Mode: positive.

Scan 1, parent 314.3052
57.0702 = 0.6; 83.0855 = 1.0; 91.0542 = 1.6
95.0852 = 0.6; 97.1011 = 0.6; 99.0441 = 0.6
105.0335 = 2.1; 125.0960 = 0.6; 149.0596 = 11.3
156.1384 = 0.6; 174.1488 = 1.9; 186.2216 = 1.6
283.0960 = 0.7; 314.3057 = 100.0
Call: Likely formula C19H40NO2 ([M]+, ion C19H40NO2+). tR 5.2 min.

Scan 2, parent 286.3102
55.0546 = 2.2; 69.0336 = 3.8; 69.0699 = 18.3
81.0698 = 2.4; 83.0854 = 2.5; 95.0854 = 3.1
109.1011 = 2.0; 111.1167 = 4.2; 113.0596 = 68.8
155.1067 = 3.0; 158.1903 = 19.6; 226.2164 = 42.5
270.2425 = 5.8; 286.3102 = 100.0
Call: The ion is C18H40NO+. This scan alone may not settle the call. tR 5.0 min.

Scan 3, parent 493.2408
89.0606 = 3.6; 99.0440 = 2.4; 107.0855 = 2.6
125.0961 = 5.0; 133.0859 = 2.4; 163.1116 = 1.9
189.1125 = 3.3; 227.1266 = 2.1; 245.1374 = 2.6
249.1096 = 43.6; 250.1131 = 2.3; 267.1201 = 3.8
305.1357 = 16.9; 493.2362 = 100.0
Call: Fragments with one fitting formula: 133.0859 C6H13O3+, 125.0961 C8H13O+, 107.0855 C8H11+, 99.0440 C5H7O2+. No confident formula. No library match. tR 5.2 min.

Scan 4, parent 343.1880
55.0545 = 18.3 C4H7+; 57.0702 = 44.9 C4H9+; 83.0855 = 22.1 C6H11+
95.0855 = 6.8 C7H11+; 98.9841 = 23.7 H4O4P+; 101.0961 = 26.4 C6H13O+
105.0335 = 12.1 C7H5O+; 124.9998 = 9.6 C2H6O4P+; 143.0103 = 30.1 C2H8O5P+
163.0753 = 22.9 C10H11O2+; 199.0729 = 11.3 C6H16O5P+; 240.2320 = 100.0
243.0990 = 45.1 C8H20O6P+; 343.1877 = 11.0 precursor
Call: Tentative composition C14H32O7P+. (p = 0.54). tR 5.1 min.
Ranked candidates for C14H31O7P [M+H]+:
- 27% bis(2-butoxyethyl) 2-hydroxyethyl phosphate, CCCCOCCOP(=O)(OCCO)OCCOCCCC
- 73% none of these

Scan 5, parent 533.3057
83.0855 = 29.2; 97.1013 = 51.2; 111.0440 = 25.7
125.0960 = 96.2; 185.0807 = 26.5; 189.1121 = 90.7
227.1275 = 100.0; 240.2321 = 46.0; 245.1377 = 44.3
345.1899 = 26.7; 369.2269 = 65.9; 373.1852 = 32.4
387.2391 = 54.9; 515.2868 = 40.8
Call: Fragments with one fitting formula: 125.0960 C8H13O+, 111.0440 C6H7O2+, 97.1013 C7H13+, 83.0855 C6H11+. Candidate ion formulas, none certain: C25H45N2O10+ (95% of fragment height). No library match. tR 5.1 min.

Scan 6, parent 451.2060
89.0596 = 2.3; 115.0753 = 13.5 C6H11O2+; 137.0597 = 3.0
146.9816 = 6.3 C2H5NaO4P+; 157.0834 = 12.1 C6H14NaO3+; 219.0392 = 7.0 C6H13NaO5P+
221.0547 = 5.8 C6H15NaO5P+; 237.0496 = 10.1 C6H15NaO6P+; 337.1383 = 100.0 C12H27NaO7P+
338.1419 = 8.6; 451.2105 = 10.4 precursor
Call: Likely formula C18H37O9P ([M+Na]+, ion C18H37NaO9P+). This scan alone may not settle the call. (p = 0.71). tR 5.1 min.
Ranked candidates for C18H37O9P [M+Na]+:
- 10% 4-[2-[bis(2-butoxyethoxy)phosphoryloxy]ethoxy]butanoic acid, CCCCOCCOP(=O)(OCCOCCCC)OCCOCCCC(=O)O
- 90% none of these

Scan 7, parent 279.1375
81.0699 = 7.9 C6H9+; 95.0855 = 8.9 C7H11+; 107.0492 = 28.5 C7H7O+
117.0699 = 6.7 C9H9+; 131.0492 = 82.0 C9H7O+; 132.0572 = 51.8 C9H8O+•
133.0652 = 12.3 C9H9O+; 149.0233 = 16.6; 185.0961 = 7.0 C13H13O+ loss of C6H6O
211.0754 = 7.1 C14H11O2+ loss of C5H8; 219.0571 = 12.3; 225.0910 = 12.7 C15H13O2+ loss of C4H6
237.0909 = 29.6 C16H13O2+ loss of C3H6; 279.1382 = 100.0 precursor
Call: Tentative composition C19H19O2+. (p = 0.68). tR 5.1 min.

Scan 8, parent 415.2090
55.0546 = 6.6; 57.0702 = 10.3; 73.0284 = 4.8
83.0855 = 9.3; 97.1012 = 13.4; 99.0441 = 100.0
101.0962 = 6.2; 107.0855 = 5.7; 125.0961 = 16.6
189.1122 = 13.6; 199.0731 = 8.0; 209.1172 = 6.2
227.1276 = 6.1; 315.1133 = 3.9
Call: Fragments with one fitting formula: 125.0961 C8H13O+, 107.0855 C8H11+, 101.0962 C6H13O+, 99.0441 C5H7O2+, 97.1012 C7H13+, 83.0855 C6H11+, 57.0702 C4H9+, 55.0546 C4H7+. Candidate ion formulas, none certain: C17H36O9P+ (87% of fragment height); C22H32NaO6+ (87% of fragment height). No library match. tR 5.2 min.

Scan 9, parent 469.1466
81.0698 = 1.8 C6H9+; 83.0855 = 2.5 C6H11+; 89.0596 = 4.0 C4H9O2+
95.0855 = 2.3 C7H11+; 97.1012 = 2.8 C7H13+; 107.0855 = 1.4 C8H11+
125.0960 = 4.4 C8H13O+; 129.0521 = 1.8 C4H10NaO3+; 133.0858 = 2.7 C6H13O3+
133.1011 = 1.9 C10H13+; 189.1122 = 2.7 C9H17O4+; 227.1273 = 2.0 C12H19O4+
233.0782 = 2.8 C11H14NaO4+; 469.1467 = 100.0 precursor
Call: Likely formula C23H26O9 ([M+Na]+, ion C23H26NaO9+). (p = 0.78). tR 5.1 min.

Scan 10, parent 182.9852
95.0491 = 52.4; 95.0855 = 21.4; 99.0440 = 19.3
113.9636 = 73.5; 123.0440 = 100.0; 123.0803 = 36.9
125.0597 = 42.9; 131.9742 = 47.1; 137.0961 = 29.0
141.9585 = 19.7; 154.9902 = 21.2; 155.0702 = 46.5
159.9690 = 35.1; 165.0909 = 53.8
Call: Probably not a sample metabolite as such: iron adduct ion, FeC5H7N2O2+. This scan alone may not settle the call. (p = 0.92). tR 5.0 min.

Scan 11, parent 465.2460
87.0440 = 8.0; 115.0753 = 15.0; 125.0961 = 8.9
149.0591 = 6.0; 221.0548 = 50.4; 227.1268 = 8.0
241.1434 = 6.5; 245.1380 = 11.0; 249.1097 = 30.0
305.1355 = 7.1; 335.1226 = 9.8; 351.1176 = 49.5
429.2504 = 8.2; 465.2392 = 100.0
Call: Fragments with one fitting formula: 125.0961 C8H13O+, 115.0753 C6H11O2+, 87.0440 C4H7O2+. No confident formula. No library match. tR 5.0 min.

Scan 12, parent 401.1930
55.0545 = 44.6 C4H7+; 57.0702 = 59.3 C4H9+; 83.0855 = 77.4 C6H11+
97.1012 = 49.1 C7H13+; 98.9842 = 29.5; 101.0961 = 50.0 C6H13O+
109.1011 = 37.3 C8H13+; 111.0805 = 29.7 C7H11O+; 125.0961 = 60.4 C8H13O+
167.0702 = 54.4 C9H11O3+; 175.0965 = 28.8 C8H15O4+; 189.1122 = 43.0 C9H17O4+
199.0730 = 100.0 C11H12NaO2+; 299.1619 = 34.7 C17H24NaO3+
Call: Tentative composition C21H30NaO6+. Another ion of the same compound would help confirm this. (p = 0.53). tR 5.1 min.

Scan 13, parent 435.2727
67.0543 = 2.8 C5H7+; 97.1012 = 2.8 C7H13+; 109.1012 = 5.9 C8H13+
125.0960 = 4.9 C8H13O+; 173.1173 = 3.0 C9H17O3+; 189.1121 = 6.1 C9H17O4+
227.1276 = 11.9 C12H19O4+; 228.1313 = 2.6; 229.1434 = 9.9 C12H21O4+
245.1382 = 9.6 C12H21O5+; 319.1870 = 3.1 C17H28NaO4+; 399.2377 = 8.8
400.2412 = 4.4; 435.2732 = 100.0 precursor
Call: Tentative composition C23H40NaO6+. Another ion of the same compound would help confirm this. (p = 0.52). tR 5.1 min.

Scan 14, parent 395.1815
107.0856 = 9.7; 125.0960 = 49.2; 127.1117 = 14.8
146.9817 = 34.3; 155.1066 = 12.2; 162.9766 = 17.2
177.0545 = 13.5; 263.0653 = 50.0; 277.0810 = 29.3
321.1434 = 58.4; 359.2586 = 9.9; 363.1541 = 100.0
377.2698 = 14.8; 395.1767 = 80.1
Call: Mass differences fit CH4O to 363.1541. Fragments with one fitting formula: 155.1066 C9H15O2+, 127.1117 C8H15O+, 125.0960 C8H13O+, 107.0856 C8H11+. Candidate ion formulas, none certain: C19H27N2O7+ (74% of fragment height). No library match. tR 5.1 min.

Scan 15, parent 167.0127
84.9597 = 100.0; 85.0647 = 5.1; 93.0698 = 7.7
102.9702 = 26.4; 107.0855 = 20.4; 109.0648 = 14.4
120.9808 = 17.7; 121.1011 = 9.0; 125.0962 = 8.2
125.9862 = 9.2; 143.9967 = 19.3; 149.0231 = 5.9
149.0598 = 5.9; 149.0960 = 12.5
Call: Probably not a sample metabolite as such: calcium adduct ion, CaC5H7N2O2+. (p = 0.54). tR 5.0 min.

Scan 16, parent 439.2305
81.0699 = 5.9 C6H9+; 83.0855 = 8.1 C6H11+; 95.0855 = 7.3 C7H11+
97.1012 = 5.7 C7H13+; 107.0856 = 5.2 C8H11+; 111.0805 = 5.3 C7H11O+
121.1011 = 5.3 C9H13+; 125.0961 = 7.6 C8H13O+; 135.1169 = 5.6 C10H15+
149.0961 = 9.0 C10H13O+; 163.1116 = 9.2 C11H15O+; 213.1119 = 15.6 C11H17O4+
227.1276 = 18.9 C12H19O4+; 439.2286 = 100.0 precursor
Call: Likely formula C21H36O8 ([M+Na]+, ion C21H36NaO8+). This scan alone may not settle the call. (p = 0.90). tR 5.0 min.

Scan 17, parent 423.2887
240.2320 = 100.0 C15H30NO+; 241.2353 = 10.5; 423.2881 = 11.4 precursor
Call: Likely CCCCCCCCCCCC(=O)NCCC[N+](C)(C)CC(O)CS(=O)(=O)[O-] or a close isomer (C20H42N2O5S, [M+H]+). Class: Fatty Acyls. (p = 0.77). tR 5.1 min.
Ranked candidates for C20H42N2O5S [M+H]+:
- 77% CCCCCCCCCCCC(=O)NCCC[N+](C)(C)CC(O)CS(=O)(=O)[O-]
- 23% none of these

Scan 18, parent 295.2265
81.0699 = 22.1 C6H9+; 93.0699 = 17.6 C7H9+; 95.0855 = 25.4 C7H11+
99.0804 = 17.1 C6H11O+; 107.0855 = 21.9 C8H11+; 109.1012 = 16.4 C8H13+
121.1011 = 24.2 C9H13+; 135.1169 = 15.9 C10H15+; 171.1379 = 24.9 C10H19O2+
177.1637 = 29.6 C13H21+; 209.1172 = 15.8 C12H17O3+ loss of C6H14; 211.0753 = 100.0
277.2161 = 37.5 C18H29O2+ loss of H2O; 295.2265 = 17.2 precursor
Call: Likely formula C18H30O3 ([M+H]+, ion C18H31O3+). (p = 0.94). tR 5.1 min.

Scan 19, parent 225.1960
55.0545 = 1.8 C4H7+; 57.0701 = 2.0 C4H9+; 61.0398 = 2.2
83.0854 = 4.1 C6H11+; 95.0855 = 1.7 C7H11+; 99.0440 = 2.0
100.1120 = 30.2 C6H14N+; 143.1177 = 4.6 C7H15N2O+ loss of C6H10; 149.0961 = 1.5
161.9697 = 2.1; 163.0389 = 1.5; 180.0416 = 3.1
207.1379 = 4.3; 225.1960 = 100.0 precursor
Call: Tentatively Dicyclohexylurea, O=C(NC1CCCCC1)NC1CCCCC1 (C13H24N2O, [M+H]+). (p = 0.67). tR 5.0 min.
Ranked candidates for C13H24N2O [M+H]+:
- 67% Dicyclohexylurea, O=C(NC1CCCCC1)NC1CCCCC1
- 33% none of these

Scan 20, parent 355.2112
81.0699 = 4.3 C6H9+; 91.0540 = 3.7; 93.0699 = 5.7 C7H9+
95.0854 = 5.2 C7H11+; 97.1011 = 5.2 C7H13+; 107.0855 = 66.0 C8H11+
121.1011 = 11.1 C9H13+; 125.0961 = 9.2 C8H13O+; 149.0960 = 12.0 C10H13O+
155.1429 = 6.6 C10H19O+; 167.1066 = 100.0 C10H15O2+; 168.1100 = 6.8
189.1122 = 17.1 C9H17O4+; 355.2108 = 8.1 precursor
Call: Likely formula C19H30O6 ([M+H]+, ion C19H31O6+). (p = 0.88). tR 5.2 min.

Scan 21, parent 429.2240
69.0699 = 4.3 C5H9+; 81.0699 = 5.6 C6H9+; 83.0855 = 6.5 C6H11+
97.1011 = 11.9 C7H13+; 107.0855 = 4.8 C8H11+; 115.0753 = 100.0 C6H11O2+
121.1011 = 8.4 C9H13+; 125.0961 = 14.6 C8H13O+; 139.1117 = 9.9 C9H15O+
189.1122 = 10.3 C9H17O4+; 203.1277 = 8.9 C10H19O4+; 227.1273 = 5.4 C12H19O4+
241.1428 = 6.2; 395.2707 = 4.3
Call: Likely formula C18H37O9P ([M+H]+, ion C18H38O9P+). This scan alone may not settle the call. (p = 0.72). tR 5.1 min.
Ranked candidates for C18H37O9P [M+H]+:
- 29% 4-[2-[bis(2-butoxyethoxy)phosphoryloxy]ethoxy]butanoic acid, CCCCOCCOP(=O)(OCCOCCCC)OCCOCCCC(=O)O
- 71% none of these

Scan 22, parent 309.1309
81.0698 = 2.8 C6H9+; 93.0699 = 2.9 C7H9+; 99.0440 = 4.4 C5H7O2+
107.0854 = 2.8 C8H11+; 109.0648 = 2.8 C7H9O+; 119.0855 = 3.2 C9H11+
123.0803 = 3.1 C8H11O+; 133.0647 = 3.5 C9H9O+; 137.0596 = 3.3 C8H9O2+
162.0674 = 3.2 C10H10O2+•; 193.1222 = 4.1 C12H17O2+; 273.1845 = 4.1
291.1947 = 10.4; 309.1303 = 100.0 precursor
Call: Tentative composition C14H22NaO6+. Another ion of the same compound would help confirm this. (p = 0.89). tR 5.1 min.

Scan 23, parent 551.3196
97.1012 = 9.6 C7H13+; 99.0441 = 7.5 C5H7O2+; 123.0415 = 15.9 C5H8NaO2+
125.0961 = 16.5 C8H13O+; 189.1121 = 13.3 C9H17O4+; 191.1051 = 7.8 C10H16NaO2+
227.1276 = 16.1 C12H19O4+; 251.1249 = 18.7 C12H20NaO4+; 309.1678 = 8.9 C15H26NaO5+
335.1826 = 52.7 C17H28NaO5+; 349.1981 = 10.8 C18H30NaO5+; 369.2270 = 7.6 C20H33O6+
393.2254 = 8.9; 551.3201 = 100.0 precursor
Call: Tentative composition C28H48NaO9+. This scan alone may not settle the call. (p = 0.74). tR 5.1 min.

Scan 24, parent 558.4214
57.0338 = 7.2 C3H5O+; 59.0494 = 100.0 C3H7O+; 89.0596 = 2.8
99.0804 = 2.8; 115.0753 = 4.6 C6H11O2+; 117.0909 = 53.0 C6H13O2+
175.1327 = 22.9 C9H19O3+; 233.1746 = 8.8 C12H25O4+; 291.2167 = 2.5
541.3944 = 3.3
Call: Likely PPG (9), CC(O)COC(C)COC(C)COC(C)COC(C)COC(C)COC(C)COC(C)COC(C)CO (C27H56O10, [M+NH4]+). (p = 0.88). tR 5.2 min.
Ranked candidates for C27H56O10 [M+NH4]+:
- 88% PPG (9), CC(O)COC(C)COC(C)COC(C)COC(C)COC(C)COC(C)COC(C)COC(C)CO
- 12% none of these

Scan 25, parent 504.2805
89.0597 = 10.2 C4H9O2+; 97.1012 = 14.7 C7H13+; 107.0855 = 12.3 C8H11+
125.0960 = 35.6 C8H13O+; 133.1012 = 13.2 C10H13+; 161.0962 = 10.0 C11H13O+
179.1062 = 8.8 C11H15O2+; 189.1121 = 32.2 C9H17O4+; 226.2529 = 12.5 C15H32N+
227.1277 = 100.0 C12H19O4+; 245.1380 = 32.8 C12H21O5+; 299.1488 = 27.1 C15H23O6+
469.2427 = 64.4 C24H37O9+ loss of H2O + NH3; 470.2470 = 9.5
Call: Likely formula C24H38O10 ([M+NH4]+, ion C24H42NO10+). This scan alone may not settle the call. (p = 0.84). tR 5.1 min.

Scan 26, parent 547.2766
59.0494 = 26.0 C3H7O+; 89.0597 = 22.5 C4H9O2+; 97.1012 = 47.9 C7H13+
107.0855 = 20.0 C8H11+; 125.0961 = 81.8 C8H13O+; 177.0551 = 21.3 C10H9O3+
189.1121 = 83.1 C9H17O4+; 227.1277 = 100.0 C12H19O4+; 245.1378 = 27.1 C12H21O5+
323.0913 = 33.9; 355.1175 = 57.4; 359.1694 = 36.5 C17H27O8+
397.2216 = 34.2 C21H33O7+; 415.2325 = 98.2 C21H35O8+
Call: Tentative composition C26H43O12+. This scan alone may not settle the call. (p = 0.54). tR 5.1 min.

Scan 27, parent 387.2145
55.0545 = 39.2 C4H7+; 57.0702 = 80.5 C4H9+; 83.0855 = 46.5 C6H11+
89.0596 = 100.0 C4H9O2+; 98.9842 = 46.9 H4O4P+; 101.0961 = 62.7 C6H13O+
125.0151 = 61.5; 137.0598 = 33.9 C8H9O2+; 145.1223 = 31.1 C8H17O2+
187.0365 = 47.5 C4H12O6P+; 199.0730 = 80.0 C6H16O5P+; 284.2582 = 46.7
287.1250 = 52.6 C10H24O7P+; 387.2144 = 31.7 precursor
Call: Tentative composition C16H36O8P+. (p = 0.68). tR 5.0 min.
Ranked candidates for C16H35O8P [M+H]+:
- 34% bis[2-(2-butoxyethoxy)ethyl] hydrogen phosphate, CCCCOCCOCCOP(=O)(O)OCCOCCOCCCC
- 4% CCCCOCCOP(=O)(OCCOCCO)OCCOCCCC (in silico)
- 62% none of these

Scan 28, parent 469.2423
55.0546 = 9.8 C4H7+; 81.0699 = 9.4 C6H9+; 83.0855 = 14.9 C6H11+
97.1012 = 37.4 C7H13+; 107.0855 = 12.7 C8H11+; 125.0961 = 43.8 C8H13O+
133.1012 = 20.5 C10H13+; 151.1117 = 8.1 C10H15O+; 161.0960 = 14.0 C11H13O+
179.1067 = 8.6 C11H15O2+; 189.1121 = 32.4 C9H17O4+; 225.1116 = 10.0 C12H17O4+
227.1276 = 20.3 C12H19O4+; 469.2421 = 100.0 precursor
Call: Tentative composition C24H37O9+. (p = 0.57). tR 5.1 min.

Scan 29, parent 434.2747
67.0544 = 16.1 C5H7+; 83.0855 = 8.1 C6H11+; 97.1012 = 18.6 C7H13+
107.0856 = 9.1 C8H11+; 109.1012 = 35.8 C8H13+; 125.0961 = 36.9 C8H13O+
155.1065 = 7.7 C9H15O2+; 173.1174 = 19.6 C9H17O3+; 189.1122 = 44.1 C9H17O4+
227.1277 = 100.0 C12H19O4+; 229.1434 = 64.4 C12H21O4+; 245.1382 = 62.0 C12H21O5+
399.2375 = 82.3 C21H35O7+ loss of H2O + NH3; 400.2408 = 11.2
Call: Likely formula C21H36O8 ([M+NH4]+, ion C21H40NO8+). (p = 0.99). tR 5.1 min.

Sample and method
Source given for the study: built environment
Instrument: Q Exactive
Preparation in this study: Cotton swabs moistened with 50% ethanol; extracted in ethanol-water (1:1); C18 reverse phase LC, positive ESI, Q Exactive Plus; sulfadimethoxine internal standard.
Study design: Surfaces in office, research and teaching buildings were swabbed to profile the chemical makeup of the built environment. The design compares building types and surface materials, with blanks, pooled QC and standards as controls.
Surface location: floor_addIfOfficeOrLab
Material: metal surface swab
Extract: 50% ethanol
Method: C18 positive ESI Q Exactive Plus
Setting: teaching building
Project: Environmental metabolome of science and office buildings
